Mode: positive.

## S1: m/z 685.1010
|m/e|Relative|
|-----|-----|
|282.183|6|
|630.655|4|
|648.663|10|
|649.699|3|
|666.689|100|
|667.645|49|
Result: Reads as inorganic or metal-containing ion. Retention time: 17.3 min.

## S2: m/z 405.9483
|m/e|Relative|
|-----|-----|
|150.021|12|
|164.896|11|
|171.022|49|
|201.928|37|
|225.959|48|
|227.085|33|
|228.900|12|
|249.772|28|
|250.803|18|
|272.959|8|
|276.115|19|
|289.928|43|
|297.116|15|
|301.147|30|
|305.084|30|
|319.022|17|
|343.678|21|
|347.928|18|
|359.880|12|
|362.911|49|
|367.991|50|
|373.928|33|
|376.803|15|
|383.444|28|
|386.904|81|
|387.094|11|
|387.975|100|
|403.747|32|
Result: Reads as inorganic or metal-containing ion. Retention time: 5.7 min.

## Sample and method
Source: Fungi
Instrument: amaZon X
Preparation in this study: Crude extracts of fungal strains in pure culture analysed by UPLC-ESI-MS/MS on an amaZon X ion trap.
This injection: setting: root endosphere isolate; material: crude extract of pure fungal culture; method: UPLC-ESI-MS/MS, amaZon X
Data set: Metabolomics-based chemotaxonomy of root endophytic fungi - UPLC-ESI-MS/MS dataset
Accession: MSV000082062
